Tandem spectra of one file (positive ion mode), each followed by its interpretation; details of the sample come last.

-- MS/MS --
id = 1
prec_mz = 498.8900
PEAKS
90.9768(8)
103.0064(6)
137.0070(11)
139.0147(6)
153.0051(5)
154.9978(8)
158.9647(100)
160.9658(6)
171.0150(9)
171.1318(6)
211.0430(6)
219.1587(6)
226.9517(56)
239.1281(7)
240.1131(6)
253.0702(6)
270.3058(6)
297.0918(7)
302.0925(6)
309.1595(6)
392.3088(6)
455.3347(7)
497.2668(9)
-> Likely inorganic or metal-containing ion. Confidence 0.80. Observed at 47.3 min.

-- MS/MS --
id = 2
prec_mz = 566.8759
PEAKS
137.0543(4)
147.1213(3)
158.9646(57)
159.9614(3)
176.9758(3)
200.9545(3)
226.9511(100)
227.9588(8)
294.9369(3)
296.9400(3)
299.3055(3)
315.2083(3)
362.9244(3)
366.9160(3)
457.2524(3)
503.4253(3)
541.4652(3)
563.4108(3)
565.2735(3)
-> Likely inorganic or metal-containing ion. Confidence 0.80. Observed at 47.4 min.

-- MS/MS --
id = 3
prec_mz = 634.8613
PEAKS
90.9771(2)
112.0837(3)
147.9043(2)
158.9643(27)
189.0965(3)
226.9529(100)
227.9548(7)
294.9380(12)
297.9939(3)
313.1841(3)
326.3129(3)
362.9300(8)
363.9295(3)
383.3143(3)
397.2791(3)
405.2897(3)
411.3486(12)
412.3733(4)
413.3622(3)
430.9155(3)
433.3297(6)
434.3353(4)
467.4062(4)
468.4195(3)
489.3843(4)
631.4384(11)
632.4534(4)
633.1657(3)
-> Likely inorganic or metal-containing ion. Confidence 0.80. Observed at 47.9 min.

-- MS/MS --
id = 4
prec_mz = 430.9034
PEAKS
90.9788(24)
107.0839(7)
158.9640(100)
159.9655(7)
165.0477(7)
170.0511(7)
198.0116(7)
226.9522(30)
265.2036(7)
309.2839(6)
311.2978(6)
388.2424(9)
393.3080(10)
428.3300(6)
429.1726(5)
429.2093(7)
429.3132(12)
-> Likely inorganic or metal-containing ion. A better scan would help confirm this. Confidence 0.73. Observed at 48.0 min.

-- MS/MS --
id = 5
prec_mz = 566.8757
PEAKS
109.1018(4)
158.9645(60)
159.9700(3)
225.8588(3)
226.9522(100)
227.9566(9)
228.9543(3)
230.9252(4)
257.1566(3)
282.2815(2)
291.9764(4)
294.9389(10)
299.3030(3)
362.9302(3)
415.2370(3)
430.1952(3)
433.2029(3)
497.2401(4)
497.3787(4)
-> Likely inorganic or metal-containing ion. Confidence 0.80. Observed at 48.1 min.

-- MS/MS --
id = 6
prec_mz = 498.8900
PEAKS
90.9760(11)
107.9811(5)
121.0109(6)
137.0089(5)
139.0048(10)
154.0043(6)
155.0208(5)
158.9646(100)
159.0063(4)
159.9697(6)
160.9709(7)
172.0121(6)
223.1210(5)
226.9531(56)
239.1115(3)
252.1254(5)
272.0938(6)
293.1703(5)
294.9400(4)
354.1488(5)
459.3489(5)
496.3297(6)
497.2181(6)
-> Likely inorganic or metal-containing ion. Confidence 0.80. Observed at 48.1 min.

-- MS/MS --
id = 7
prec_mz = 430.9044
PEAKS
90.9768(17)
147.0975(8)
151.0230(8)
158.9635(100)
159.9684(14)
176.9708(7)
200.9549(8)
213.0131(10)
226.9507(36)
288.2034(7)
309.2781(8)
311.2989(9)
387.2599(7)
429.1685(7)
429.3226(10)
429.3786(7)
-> Likely inorganic or metal-containing ion. Confidence 0.80. Observed at 48.5 min.

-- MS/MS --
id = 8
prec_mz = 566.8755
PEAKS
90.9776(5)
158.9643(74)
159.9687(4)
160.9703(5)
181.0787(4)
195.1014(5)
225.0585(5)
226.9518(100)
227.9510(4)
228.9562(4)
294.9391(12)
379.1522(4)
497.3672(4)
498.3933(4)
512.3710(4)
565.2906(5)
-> Likely inorganic or metal-containing ion. Confidence 0.80. Observed at 48.6 min.

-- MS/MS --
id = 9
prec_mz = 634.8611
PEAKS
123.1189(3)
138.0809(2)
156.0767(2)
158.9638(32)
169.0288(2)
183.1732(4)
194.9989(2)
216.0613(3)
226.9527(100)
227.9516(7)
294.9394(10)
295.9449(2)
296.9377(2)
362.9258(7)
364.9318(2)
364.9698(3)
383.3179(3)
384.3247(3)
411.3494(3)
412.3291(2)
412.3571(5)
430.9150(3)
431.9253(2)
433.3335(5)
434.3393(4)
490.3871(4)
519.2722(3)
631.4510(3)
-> Likely inorganic or metal-containing ion. Confidence 0.80. Observed at 48.8 min.

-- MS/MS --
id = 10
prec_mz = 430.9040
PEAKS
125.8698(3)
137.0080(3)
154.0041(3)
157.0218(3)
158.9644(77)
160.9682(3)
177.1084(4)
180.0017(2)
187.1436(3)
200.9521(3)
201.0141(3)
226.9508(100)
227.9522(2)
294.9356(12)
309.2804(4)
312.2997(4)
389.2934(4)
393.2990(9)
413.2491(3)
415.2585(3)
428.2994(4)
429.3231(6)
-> Likely inorganic or metal-containing ion. Confidence 0.80. Observed at 49.1 min.

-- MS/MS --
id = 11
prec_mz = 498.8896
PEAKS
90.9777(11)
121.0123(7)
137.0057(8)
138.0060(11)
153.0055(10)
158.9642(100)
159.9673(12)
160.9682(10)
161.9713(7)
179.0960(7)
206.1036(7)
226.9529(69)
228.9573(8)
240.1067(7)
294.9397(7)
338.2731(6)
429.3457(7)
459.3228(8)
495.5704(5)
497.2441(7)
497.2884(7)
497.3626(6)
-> Likely inorganic or metal-containing ion. Confidence 0.80. Observed at 49.1 min.

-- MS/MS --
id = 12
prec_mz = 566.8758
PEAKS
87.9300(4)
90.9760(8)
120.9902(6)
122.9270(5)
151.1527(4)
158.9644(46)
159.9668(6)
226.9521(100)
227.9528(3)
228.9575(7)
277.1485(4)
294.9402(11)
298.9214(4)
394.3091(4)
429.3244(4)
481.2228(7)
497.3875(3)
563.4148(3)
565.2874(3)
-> Likely inorganic or metal-containing ion. Confidence 0.80. Observed at 49.2 min.

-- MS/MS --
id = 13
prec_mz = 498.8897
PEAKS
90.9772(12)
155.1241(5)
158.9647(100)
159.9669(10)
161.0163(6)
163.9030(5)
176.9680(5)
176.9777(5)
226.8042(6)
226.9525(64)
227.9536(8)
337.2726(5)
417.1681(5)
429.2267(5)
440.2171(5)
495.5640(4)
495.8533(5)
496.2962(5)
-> Likely inorganic or metal-containing ion. Confidence 0.80. Observed at 49.5 min.

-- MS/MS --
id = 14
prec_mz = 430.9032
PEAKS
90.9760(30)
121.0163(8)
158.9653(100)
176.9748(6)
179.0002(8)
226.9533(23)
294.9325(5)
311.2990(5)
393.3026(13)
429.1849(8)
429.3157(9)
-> Likely inorganic or metal-containing ion. Confidence 0.80. Observed at 49.5 min.

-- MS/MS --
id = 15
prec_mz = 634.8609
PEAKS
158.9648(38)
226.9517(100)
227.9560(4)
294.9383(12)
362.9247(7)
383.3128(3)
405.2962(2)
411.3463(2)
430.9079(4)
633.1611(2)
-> Likely inorganic or metal-containing ion. Confidence 0.80. Observed at 49.9 min.

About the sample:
Sample origin: Pseudomonas aeruginosa
Instrument: maXis
Preparation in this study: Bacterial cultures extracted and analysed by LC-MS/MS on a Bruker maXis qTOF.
Strain: PAO1
Genotype: wild type
Title: Paeruginosa PAO1 - PhzF2 metabolomics
